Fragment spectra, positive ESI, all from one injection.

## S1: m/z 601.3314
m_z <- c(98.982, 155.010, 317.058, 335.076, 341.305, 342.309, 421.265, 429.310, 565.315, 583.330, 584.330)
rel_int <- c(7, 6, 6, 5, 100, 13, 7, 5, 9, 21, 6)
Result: Likely the lipid LPI 18:0 (C27H53O12P, [M+H]+). Estimated probability 0.79. Elutes at 500 s.
Assigned peaks: 565.315: C27H50O10P+ (2 H2O lost) | 429.310: C24H46O4P+ (C3H8O8 lost) | 341.305: C21H41O3+ | 335.076: C9H20O11P+ | 155.010: C3H8O5P+

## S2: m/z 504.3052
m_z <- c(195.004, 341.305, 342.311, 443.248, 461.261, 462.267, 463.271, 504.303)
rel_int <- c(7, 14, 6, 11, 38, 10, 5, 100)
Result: Tentatively the lipid LPE 18:0 (C23H48NO7P, [M+Na]+). This scan alone may not settle the call. Estimated probability 0.61. Elutes at 513 s.
Assigned peaks: 504.303: C23H48NNaO7P+ (precursor) | 461.261: C21H43NaO7P+ (C2H5N lost) | 341.305: C21H41O3+ (C2H7NNaO4P lost)

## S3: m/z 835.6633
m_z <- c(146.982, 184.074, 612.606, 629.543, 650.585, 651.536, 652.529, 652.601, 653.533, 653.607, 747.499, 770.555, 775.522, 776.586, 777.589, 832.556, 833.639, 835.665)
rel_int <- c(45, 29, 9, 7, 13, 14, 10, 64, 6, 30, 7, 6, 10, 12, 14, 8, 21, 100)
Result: Ion C47H93N2NaO6P+, likely [M+Na]+ of C47H93N2O6P; structure open. Likely class: Sphingolipids. Estimated probability 0.88. Elutes at 627 s.
Assigned peaks: 835.665: C47H93N2NaO6P+ (precursor) | 777.589: C43H83N2NaO6P+ (C4H10 lost) | 776.586: C44H84NNaO6P+ (C3H9N lost)

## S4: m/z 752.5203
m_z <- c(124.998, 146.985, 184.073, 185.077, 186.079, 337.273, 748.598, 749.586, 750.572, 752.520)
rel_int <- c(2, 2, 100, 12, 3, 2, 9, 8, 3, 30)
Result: Likely the lipid PC 34:5 (C42H74NO8P, [M+H]+). This scan alone may not settle the call. Estimated probability 0.89. Elutes at 700 s.

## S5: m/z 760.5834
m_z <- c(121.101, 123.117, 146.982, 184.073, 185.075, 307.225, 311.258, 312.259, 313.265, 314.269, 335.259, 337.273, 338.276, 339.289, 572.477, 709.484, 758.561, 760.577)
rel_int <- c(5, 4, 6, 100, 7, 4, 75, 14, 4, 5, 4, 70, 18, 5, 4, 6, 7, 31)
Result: Best ion formula, uncertain: C42H83NO8P+. Estimated probability 0.69. Elutes at 701 s.
Assigned peaks: 760.577: C42H83NO8P+ (precursor) | 572.477: C33H67NO4P+ (C9H16O4 lost) | 339.289: C21H39O3+ | 337.273: C21H37O3+ | 314.269: C18H36NO3+ | 311.258: C19H35O3+ | 307.225: C19H31O3+ | 121.101: C9H13+

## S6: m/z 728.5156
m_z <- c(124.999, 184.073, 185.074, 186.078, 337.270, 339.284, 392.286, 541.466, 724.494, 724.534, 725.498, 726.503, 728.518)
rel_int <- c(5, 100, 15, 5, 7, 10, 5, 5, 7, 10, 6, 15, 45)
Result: Ion C40H75NO8P+, likely [M+H]+ of C40H74NO8P; structure open. Likely class: Glycerophospholipids. Estimated probability 0.93. Elutes at 703 s.

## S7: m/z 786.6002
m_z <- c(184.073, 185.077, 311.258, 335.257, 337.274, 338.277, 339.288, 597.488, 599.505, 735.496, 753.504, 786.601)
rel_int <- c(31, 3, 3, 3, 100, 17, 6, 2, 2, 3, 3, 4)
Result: Best ion formula, uncertain: C44H85NO8P+. Likely class: Glycerophospholipids. This scan alone may not settle the call. Estimated probability 0.85. Elutes at 705 s.
Assigned peaks: 786.601: C44H85NO8P+ (precursor) | 339.288: C21H39O3+ | 337.274: C21H37O3+

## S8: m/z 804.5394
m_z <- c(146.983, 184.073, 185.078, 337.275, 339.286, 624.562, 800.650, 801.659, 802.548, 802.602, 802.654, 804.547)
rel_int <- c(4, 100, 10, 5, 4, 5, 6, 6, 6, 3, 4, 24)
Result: Ion C42H79NO11P+, likely [M+H]+ of C42H78NO11P; structure open. Estimated probability 0.72. Elutes at 713 s.
Assigned peaks: 804.547: C42H79NO11P+ (precursor) | 339.286: C21H39O3+ | 337.275: C21H37O3+

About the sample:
Organism: Homo sapiens
MS platform: maXis
Clinical group: cystic fibrosis
Material: lung tissue
Extract: ethyl acetate:methanol:water 2:2:1
Dataset: Cystic Fibrosis Human lung tissue
